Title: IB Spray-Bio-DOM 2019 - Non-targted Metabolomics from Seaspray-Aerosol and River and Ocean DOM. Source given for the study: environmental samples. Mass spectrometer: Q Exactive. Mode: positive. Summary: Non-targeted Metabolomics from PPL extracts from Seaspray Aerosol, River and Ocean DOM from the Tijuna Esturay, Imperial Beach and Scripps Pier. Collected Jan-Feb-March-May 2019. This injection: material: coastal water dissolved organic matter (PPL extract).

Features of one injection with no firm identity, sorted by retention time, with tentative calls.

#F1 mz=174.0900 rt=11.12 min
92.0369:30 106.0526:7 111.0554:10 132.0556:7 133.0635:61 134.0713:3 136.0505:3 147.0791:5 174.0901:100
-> Small ions: 132.0556 C7H6N3+. Formula: undetermined. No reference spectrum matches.

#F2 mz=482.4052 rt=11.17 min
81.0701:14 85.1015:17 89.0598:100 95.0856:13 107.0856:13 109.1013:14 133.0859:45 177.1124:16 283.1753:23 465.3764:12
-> C25H56NO7+; most likely C25H52O7 as [M+NH4]+. No structure assigned. This scan alone may not settle the call. (p = 0.92).
Fragment ions: m/z 81.0701 C6H9+ | m/z 85.1015 C6H13+ | m/z 95.0856 C7H11+ | m/z 107.0856 C8H11+ | m/z 109.1013 C8H13+ | m/z 283.1753 C12H27O7+ loss of C13H29N
Ranked candidates for C25H52O7 [M+NH4]+: CCCCCCCCCCCCCOCCOCCOCCOCCOCCOCCO, p=0.30 | CC(C)CCCCCCCCCCOCCOCCOCCOCCOCCOCCO, p=0.11 | none of these, p=0.59

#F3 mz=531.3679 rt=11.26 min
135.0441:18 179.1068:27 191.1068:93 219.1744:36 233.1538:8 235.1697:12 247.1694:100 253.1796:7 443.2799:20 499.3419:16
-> C32H51O6+; most likely C32H50O6 as [M+H]+. No structure assigned. (p = 0.74).
Fragment ions: m/z 135.0441 C8H7O2+ | m/z 179.1068 C11H15O2+ | m/z 191.1068 C12H15O2+ | m/z 219.1744 C15H23O+ | m/z 233.1538 C15H21O2+ | m/z 235.1697 C15H23O2+ | m/z 247.1694 C16H23O2+ | m/z 253.1796 C15H25O3+ | m/z 443.2799 C27H39O5+ loss of C5H12O | m/z 499.3419 C31H47O5+ loss of CH4O

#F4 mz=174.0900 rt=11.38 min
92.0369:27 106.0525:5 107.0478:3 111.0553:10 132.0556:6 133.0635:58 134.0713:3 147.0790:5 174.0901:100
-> Small ions: 134.0713 C7H8N3+, 132.0556 C7H6N3+. Formula: undetermined. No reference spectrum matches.

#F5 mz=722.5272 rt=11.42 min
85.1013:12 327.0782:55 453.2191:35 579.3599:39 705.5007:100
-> Best ion formula, uncertain: C45H73NO4P+. (p = 0.51).
Fragment ions: m/z 85.1013 C6H13+ | m/z 327.0782 C18H16O4P+ | m/z 453.2191 C27H34O4P+ | m/z 579.3599 C36H52O4P+ loss of C9H21N | m/z 705.5007 C45H70O4P+ loss of NH3
Ranked candidates for C45H69O4P [M+NH4]+: tris(4-nonylphenyl) phosphate, CCCCCCCCCc1ccc(OP(=O)(Oc2ccc(CCCCCCCCC)cc2)Oc2ccc(CCCCCCCCC)cc2)cc1, p=0.20 | tris(2-nonylphenyl) phosphate, CCCCCCCCCc1ccccc1OP(=O)(Oc1ccccc1CCCCCCCCC)Oc1ccccc1CCCCCCCCC, p=0.05 | (3-nonylphenyl) bis(4-nonylphenyl) phosphate, CCCCCCCCCc1ccc(OP(=O)(Oc2ccc(CCCCCCCCC)cc2)Oc2cccc(CCCCCCCCC)c2)cc1, p=0.03 | CC(C)CCCCCCc1ccc(OP(=O)(Oc2ccc(CCCCCCC(C)C)cc2)Oc2ccc(CCCCCCC(C)C)cc2)cc1 (in silico), p=0.03 | none of these, p=0.69

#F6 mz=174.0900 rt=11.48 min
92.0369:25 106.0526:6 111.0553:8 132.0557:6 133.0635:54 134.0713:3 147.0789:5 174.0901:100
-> Small ions: 134.0713 C7H8N3+, 132.0557 C7H6N3+. Formula: undetermined. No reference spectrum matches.

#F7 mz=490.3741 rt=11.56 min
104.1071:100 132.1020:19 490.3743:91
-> [M+H]+ of C26H51NO7; probably LDGCC 16:0, CCCCCCCCCCCCCCCC(=O)OCC(O)COC(OCC[N+](C)(C)C)C(=O)[O-] or a near isomer. (p = 0.83).
Fragment ions: m/z 104.1071 C5H14NO+ | m/z 132.1020 C6H14NO2+ | m/z 490.3743 C26H52NO7+ precursor
Ranked candidates for C26H51NO7 [M+H]+: LDGCC 16:0, CCCCCCCCCCCCCCCC(=O)OCC(O)COC(OCC[N+](C)(C)C)C(=O)[O-], p=0.83 | none of these, p=0.17

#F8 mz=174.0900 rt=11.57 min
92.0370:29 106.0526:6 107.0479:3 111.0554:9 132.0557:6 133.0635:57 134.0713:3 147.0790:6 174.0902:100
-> Small ions: 134.0713 C7H8N3+, 132.0557 C7H6N3+. Formula: undetermined. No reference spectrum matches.

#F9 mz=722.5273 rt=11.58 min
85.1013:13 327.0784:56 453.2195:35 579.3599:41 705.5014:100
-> Best ion formula, uncertain: C45H73NO4P+. (p = 0.51).
Fragment ions: m/z 85.1013 C6H13+ | m/z 327.0784 C18H16O4P+ | m/z 453.2195 C27H34O4P+ | m/z 579.3599 C36H52O4P+ loss of C9H21N | m/z 705.5014 C45H70O4P+ loss of NH3
Ranked candidates for C45H69O4P [M+NH4]+: tris(4-nonylphenyl) phosphate, CCCCCCCCCc1ccc(OP(=O)(Oc2ccc(CCCCCCCCC)cc2)Oc2ccc(CCCCCCCCC)cc2)cc1, p=0.20 | tris(2-nonylphenyl) phosphate, CCCCCCCCCc1ccccc1OP(=O)(Oc1ccccc1CCCCCCCCC)Oc1ccccc1CCCCCCCCC, p=0.05 | (3-nonylphenyl) bis(4-nonylphenyl) phosphate, CCCCCCCCCc1ccc(OP(=O)(Oc2ccc(CCCCCCCCC)cc2)Oc2cccc(CCCCCCCCC)c2)cc1, p=0.03 | CC(C)CCCCCCc1ccc(OP(=O)(Oc2ccc(CCCCCCC(C)C)cc2)Oc2ccc(CCCCCCC(C)C)cc2)cc1 (in silico), p=0.03 | none of these, p=0.69

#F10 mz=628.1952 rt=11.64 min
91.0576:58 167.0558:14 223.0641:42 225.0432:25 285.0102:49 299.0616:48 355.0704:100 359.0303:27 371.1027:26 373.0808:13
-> Likely siloxane background ion. (p = 0.95)

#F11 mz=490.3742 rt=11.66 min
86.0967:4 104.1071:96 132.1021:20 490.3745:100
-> [M+H]+ of C26H51NO7; probably LDGCC 16:0, CCCCCCCCCCCCCCCC(=O)OCC(O)COC(OCC[N+](C)(C)C)C(=O)[O-] or a near isomer. (p = 0.84).
Fragment ions: m/z 86.0967 C5H12N+ | m/z 104.1071 C5H14NO+ | m/z 132.1021 C6H14NO2+ | m/z 490.3745 C26H52NO7+ precursor
Ranked candidates for C26H51NO7 [M+H]+: LDGCC 16:0, CCCCCCCCCCCCCCCC(=O)OCC(O)COC(OCC[N+](C)(C)C)C(=O)[O-], p=0.84 | none of these, p=0.16

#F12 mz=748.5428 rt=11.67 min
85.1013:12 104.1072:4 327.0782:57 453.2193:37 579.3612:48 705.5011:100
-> Small ions: 85.1013 C6H13+. Formula candidates: C47H75NO4P+ 0.19. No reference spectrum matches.

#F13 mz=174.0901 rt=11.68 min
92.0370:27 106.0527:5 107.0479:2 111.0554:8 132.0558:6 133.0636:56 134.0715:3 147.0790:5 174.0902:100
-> Small ions: 132.0558 C7H6N3+. Formula: undetermined. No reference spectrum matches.

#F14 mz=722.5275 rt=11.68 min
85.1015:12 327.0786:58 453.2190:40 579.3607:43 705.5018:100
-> Best ion formula, uncertain: C45H73NO4P+. (p = 0.51).
Fragment ions: m/z 85.1015 C6H13+ | m/z 327.0786 C18H16O4P+ | m/z 453.2190 C27H34O4P+ | m/z 579.3607 C36H52O4P+ loss of C9H21N | m/z 705.5018 C45H70O4P+ loss of NH3
Ranked candidates for C45H69O4P [M+NH4]+: tris(4-nonylphenyl) phosphate, CCCCCCCCCc1ccc(OP(=O)(Oc2ccc(CCCCCCCCC)cc2)Oc2ccc(CCCCCCCCC)cc2)cc1, p=0.20 | tris(2-nonylphenyl) phosphate, CCCCCCCCCc1ccccc1OP(=O)(Oc1ccccc1CCCCCCCCC)Oc1ccccc1CCCCCCCCC, p=0.05 | (3-nonylphenyl) bis(4-nonylphenyl) phosphate, CCCCCCCCCc1ccc(OP(=O)(Oc2ccc(CCCCCCCCC)cc2)Oc2cccc(CCCCCCCCC)c2)cc1, p=0.03 | CC(C)CCCCCCc1ccc(OP(=O)(Oc2ccc(CCCCCCC(C)C)cc2)Oc2ccc(CCCCCCC(C)C)cc2)cc1 (in silico), p=0.03 | none of these, p=0.69

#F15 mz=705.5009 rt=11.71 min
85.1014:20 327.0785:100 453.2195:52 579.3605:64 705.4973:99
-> Best ion formula, uncertain: C45H70O4P+. (p = 0.67).
Fragment ions: m/z 85.1014 C6H13+ | m/z 327.0785 C18H16O4P+ | m/z 453.2195 C27H34O4P+ | m/z 579.3605 C36H52O4P+ loss of C9H18 | m/z 705.4973 C45H70O4P+ precursor
Ranked candidates for C45H69O4P [M+H]+: tris(2-nonylphenyl) phosphate, CCCCCCCCCc1ccccc1OP(=O)(Oc1ccccc1CCCCCCCCC)Oc1ccccc1CCCCCCCCC, p=0.09 | tris[2-(7-methyloctyl)phenyl] phosphate, CC(C)CCCCCCc1ccccc1OP(=O)(Oc1ccccc1CCCCCCC(C)C)Oc1ccccc1CCCCCCC(C)C, p=0.07 | tris(4-nonylphenyl) phosphate, CCCCCCCCCc1ccc(OP(=O)(Oc2ccc(CCCCCCCCC)cc2)Oc2ccc(CCCCCCCCC)cc2)cc1, p=0.07 | CCCCCCC(C)(C)c1ccc(OP(=O)(Oc2ccc(C(C)(C)CCCCCC)cc2)Oc2ccc(C(C)(C)CCCCCC)cc2)cc1 (in silico), p=0.04 | none of these, p=0.73

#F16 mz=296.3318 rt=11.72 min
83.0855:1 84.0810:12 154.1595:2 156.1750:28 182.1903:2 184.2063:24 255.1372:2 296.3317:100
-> C20H42N+; most likely C20H42N as [M]+. No structure assigned. (p = 0.78).
Fragment ions: m/z 83.0855 C6H11+ | m/z 84.0810 C5H10N+ | m/z 154.1595 C10H20N+ loss of C10H22 | m/z 156.1750 C10H22N+ loss of C10H20 | m/z 182.1903 C12H24N+ loss of C8H18 | m/z 184.2063 C12H26N+ loss of C8H16 | m/z 296.3317 C20H42N+ precursor

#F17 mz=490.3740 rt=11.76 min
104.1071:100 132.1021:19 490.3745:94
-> [M+H]+ of C26H51NO7; probably LDGCC 16:0, CCCCCCCCCCCCCCCC(=O)OCC(O)COC(OCC[N+](C)(C)C)C(=O)[O-] or a near isomer. (p = 0.84).
Fragment ions: m/z 104.1071 C5H14NO+ | m/z 132.1021 C6H14NO2+ | m/z 490.3745 C26H52NO7+ precursor
Ranked candidates for C26H51NO7 [M+H]+: LDGCC 16:0, CCCCCCCCCCCCCCCC(=O)OCC(O)COC(OCC[N+](C)(C)C)C(=O)[O-], p=0.84 | none of these, p=0.16

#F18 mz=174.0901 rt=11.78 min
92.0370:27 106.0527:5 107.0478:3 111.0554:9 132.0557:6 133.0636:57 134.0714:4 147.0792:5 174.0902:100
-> Small ions: 134.0714 C7H8N3+, 132.0557 C7H6N3+. Formula: undetermined. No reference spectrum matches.

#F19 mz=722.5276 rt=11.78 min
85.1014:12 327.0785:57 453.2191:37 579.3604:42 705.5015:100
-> Best ion formula, uncertain: C45H73NO4P+. (p = 0.51).
Fragment ions: m/z 85.1014 C6H13+ | m/z 327.0785 C18H16O4P+ | m/z 453.2191 C27H34O4P+ | m/z 579.3604 C36H52O4P+ loss of C9H21N | m/z 705.5015 C45H70O4P+ loss of NH3
Ranked candidates for C45H69O4P [M+NH4]+: tris(4-nonylphenyl) phosphate, CCCCCCCCCc1ccc(OP(=O)(Oc2ccc(CCCCCCCCC)cc2)Oc2ccc(CCCCCCCCC)cc2)cc1, p=0.20 | tris(2-nonylphenyl) phosphate, CCCCCCCCCc1ccccc1OP(=O)(Oc1ccccc1CCCCCCCCC)Oc1ccccc1CCCCCCCCC, p=0.05 | (3-nonylphenyl) bis(4-nonylphenyl) phosphate, CCCCCCCCCc1ccc(OP(=O)(Oc2ccc(CCCCCCCCC)cc2)Oc2cccc(CCCCCCCCC)c2)cc1, p=0.03 | CC(C)CCCCCCc1ccc(OP(=O)(Oc2ccc(CCCCCCC(C)C)cc2)Oc2ccc(CCCCCCC(C)C)cc2)cc1 (in silico), p=0.03 | none of these, p=0.69

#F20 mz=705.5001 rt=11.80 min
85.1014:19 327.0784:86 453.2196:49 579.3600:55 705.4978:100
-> Best ion formula, uncertain: C45H70O4P+. (p = 0.67).
Fragment ions: m/z 85.1014 C6H13+ | m/z 327.0784 C18H16O4P+ | m/z 453.2196 C27H34O4P+ | m/z 579.3600 C36H52O4P+ loss of C9H18 | m/z 705.4978 C45H70O4P+ precursor
Ranked candidates for C45H69O4P [M+H]+: tris(2-nonylphenyl) phosphate, CCCCCCCCCc1ccccc1OP(=O)(Oc1ccccc1CCCCCCCCC)Oc1ccccc1CCCCCCCCC, p=0.09 | tris[2-(7-methyloctyl)phenyl] phosphate, CC(C)CCCCCCc1ccccc1OP(=O)(Oc1ccccc1CCCCCCC(C)C)Oc1ccccc1CCCCCCC(C)C, p=0.07 | tris(4-nonylphenyl) phosphate, CCCCCCCCCc1ccc(OP(=O)(Oc2ccc(CCCCCCCCC)cc2)Oc2ccc(CCCCCCCCC)cc2)cc1, p=0.07 | CCCCCCC(C)(C)c1ccc(OP(=O)(Oc2ccc(C(C)(C)CCCCCC)cc2)Oc2ccc(C(C)(C)CCCCCC)cc2)cc1 (in silico), p=0.04 | none of these, p=0.73

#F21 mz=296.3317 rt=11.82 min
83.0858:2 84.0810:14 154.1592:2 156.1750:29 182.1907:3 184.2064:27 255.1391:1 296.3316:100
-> C20H42N+; most likely C20H42N as [M]+. No structure assigned. (p = 0.78).
Fragment ions: m/z 83.0858 C6H11+ | m/z 84.0810 C5H10N+ | m/z 154.1592 C10H20N+ loss of C10H22 | m/z 156.1750 C10H22N+ loss of C10H20 | m/z 182.1907 C12H24N+ loss of C8H18 | m/z 184.2064 C12H26N+ loss of C8H16 | m/z 296.3316 C20H42N+ precursor

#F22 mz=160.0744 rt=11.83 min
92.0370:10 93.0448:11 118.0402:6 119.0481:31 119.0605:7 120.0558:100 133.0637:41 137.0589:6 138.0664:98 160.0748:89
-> Losses from the precursor: HCN to 133.0637. Small ions: 120.0558 C6H6N3+, 119.0605 C7H7N2+, 118.0402 C6H4N3+, 93.0448 C5H5N2+. Formula: undetermined. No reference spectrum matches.

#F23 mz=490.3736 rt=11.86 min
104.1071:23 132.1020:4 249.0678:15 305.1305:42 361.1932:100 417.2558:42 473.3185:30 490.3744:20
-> Ion formula C26H52NO7+; adduct and structure open. This scan alone may not settle the call. Some main peaks are unassigned, so the spectrum may be mixed.

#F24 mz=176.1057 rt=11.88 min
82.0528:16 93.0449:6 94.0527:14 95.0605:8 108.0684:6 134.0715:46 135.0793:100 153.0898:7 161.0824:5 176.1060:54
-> Small ions: 161.0824 C8H9N4+, 134.0715 C7H8N3+. Formula: undetermined. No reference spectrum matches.

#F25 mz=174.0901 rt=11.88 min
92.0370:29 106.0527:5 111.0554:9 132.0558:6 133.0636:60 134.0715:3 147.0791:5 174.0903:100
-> Small ions: 134.0715 C7H8N3+, 132.0558 C7H6N3+. Formula: undetermined. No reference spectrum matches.

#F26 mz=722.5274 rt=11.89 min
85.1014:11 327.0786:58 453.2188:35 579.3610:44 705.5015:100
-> Best ion formula, uncertain: C45H73NO4P+. (p = 0.51).
Fragment ions: m/z 85.1014 C6H13+ | m/z 327.0786 C18H16O4P+ | m/z 453.2188 C27H34O4P+ | m/z 579.3610 C36H52O4P+ loss of C9H21N | m/z 705.5015 C45H70O4P+ loss of NH3
Ranked candidates for C45H69O4P [M+NH4]+: tris(4-nonylphenyl) phosphate, CCCCCCCCCc1ccc(OP(=O)(Oc2ccc(CCCCCCCCC)cc2)Oc2ccc(CCCCCCCCC)cc2)cc1, p=0.20 | tris(2-nonylphenyl) phosphate, CCCCCCCCCc1ccccc1OP(=O)(Oc1ccccc1CCCCCCCCC)Oc1ccccc1CCCCCCCCC, p=0.05 | (3-nonylphenyl) bis(4-nonylphenyl) phosphate, CCCCCCCCCc1ccc(OP(=O)(Oc2ccc(CCCCCCCCC)cc2)Oc2cccc(CCCCCCCCC)c2)cc1, p=0.03 | CC(C)CCCCCCc1ccc(OP(=O)(Oc2ccc(CCCCCCC(C)C)cc2)Oc2ccc(CCCCCCC(C)C)cc2)cc1 (in silico), p=0.03 | none of these, p=0.69

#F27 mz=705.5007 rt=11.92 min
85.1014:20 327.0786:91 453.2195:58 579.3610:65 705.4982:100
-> Best ion formula, uncertain: C45H70O4P+. (p = 0.67).
Fragment ions: m/z 85.1014 C6H13+ | m/z 327.0786 C18H16O4P+ | m/z 453.2195 C27H34O4P+ | m/z 579.3610 C36H52O4P+ loss of C9H18 | m/z 705.4982 C45H70O4P+ precursor
Ranked candidates for C45H69O4P [M+H]+: tris(2-nonylphenyl) phosphate, CCCCCCCCCc1ccccc1OP(=O)(Oc1ccccc1CCCCCCCCC)Oc1ccccc1CCCCCCCCC, p=0.09 | tris[2-(7-methyloctyl)phenyl] phosphate, CC(C)CCCCCCc1ccccc1OP(=O)(Oc1ccccc1CCCCCCC(C)C)Oc1ccccc1CCCCCCC(C)C, p=0.07 | tris(4-nonylphenyl) phosphate, CCCCCCCCCc1ccc(OP(=O)(Oc2ccc(CCCCCCCCC)cc2)Oc2ccc(CCCCCCCCC)cc2)cc1, p=0.07 | CCCCCCC(C)(C)c1ccc(OP(=O)(Oc2ccc(C(C)(C)CCCCCC)cc2)Oc2ccc(C(C)(C)CCCCCC)cc2)cc1 (in silico), p=0.04 | none of these, p=0.73

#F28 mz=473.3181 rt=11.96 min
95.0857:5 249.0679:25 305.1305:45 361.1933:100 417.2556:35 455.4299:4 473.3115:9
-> C29H46O3P+; most likely C29H45O3P as [M+H]+. No structure assigned. (p = 0.90).
Fragment ions: m/z 95.0857 C7H11+ | m/z 249.0679 C13H14O3P+ | m/z 305.1305 C17H22O3P+ loss of C12H24 | m/z 361.1933 C21H30O3P+ loss of C8H16 | m/z 417.2556 C25H38O3P+ loss of C4H8
Ranked candidates for C29H45O3P [M+H]+: CC(C)(C)c1ccc(OP(C)(=O)Oc2ccc(C(C)(C)C)cc2C(C)(C)C)c(C(C)(C)C)c1, p=0.25 | bis(2,4-ditert-butylphenyl) methyl phosphite, COP(Oc1ccc(C(C)(C)C)cc1C(C)(C)C)Oc1ccc(C(C)(C)C)cc1C(C)(C)C, p=0.14 | Cc1cc(C(C)(C)C)c(OP(O)Oc2ccc(C(C)(C)C)cc2C(C)(C)C)c(C(C)(C)C)c1, p=0.11 | none of these, p=0.50

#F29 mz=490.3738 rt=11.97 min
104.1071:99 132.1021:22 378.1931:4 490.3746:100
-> [M+H]+ of C26H51NO7; probably LDGCC 16:0, CCCCCCCCCCCCCCCC(=O)OCC(O)COC(OCC[N+](C)(C)C)C(=O)[O-] or a near isomer. (p = 0.83).
Fragment ions: m/z 104.1071 C5H14NO+ | m/z 132.1021 C6H14NO2+ | m/z 490.3746 C26H52NO7+ precursor
Ranked candidates for C26H51NO7 [M+H]+: LDGCC 16:0, CCCCCCCCCCCCCCCC(=O)OCC(O)COC(OCC[N+](C)(C)C)C(=O)[O-], p=0.83 | none of these, p=0.17

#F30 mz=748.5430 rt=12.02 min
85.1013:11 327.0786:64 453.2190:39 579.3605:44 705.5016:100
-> Small ions: 85.1013 C6H13+. Formula candidates: C47H75NO4P+ 0.20. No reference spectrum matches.

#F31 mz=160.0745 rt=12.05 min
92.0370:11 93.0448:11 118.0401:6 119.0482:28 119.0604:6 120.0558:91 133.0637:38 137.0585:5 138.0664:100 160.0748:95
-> Losses from the precursor: HCN to 133.0637. Small ions: 120.0558 C6H6N3+, 119.0604 C7H7N2+, 118.0401 C6H4N3+, 93.0448 C5H5N2+. Formula: undetermined. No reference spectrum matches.

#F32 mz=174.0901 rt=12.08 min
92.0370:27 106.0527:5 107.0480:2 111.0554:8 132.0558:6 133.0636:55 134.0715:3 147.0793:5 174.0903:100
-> Small ions: 134.0715 C7H8N3+, 132.0558 C7H6N3+. Formula: undetermined. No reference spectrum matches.

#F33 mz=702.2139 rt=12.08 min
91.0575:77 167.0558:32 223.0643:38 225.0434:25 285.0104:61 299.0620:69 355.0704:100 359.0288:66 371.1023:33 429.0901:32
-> Likely siloxane background ion. (p = 0.95)

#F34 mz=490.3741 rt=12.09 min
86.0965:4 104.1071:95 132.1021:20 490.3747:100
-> [M+H]+ of C26H51NO7; probably LDGCC 16:0, CCCCCCCCCCCCCCCC(=O)OCC(O)COC(OCC[N+](C)(C)C)C(=O)[O-] or a near isomer. (p = 0.84).
Fragment ions: m/z 86.0965 C5H12N+ | m/z 104.1071 C5H14NO+ | m/z 132.1021 C6H14NO2+ | m/z 490.3747 C26H52NO7+ precursor
Ranked candidates for C26H51NO7 [M+H]+: LDGCC 16:0, CCCCCCCCCCCCCCCC(=O)OCC(O)COC(OCC[N+](C)(C)C)C(=O)[O-], p=0.84 | none of these, p=0.16
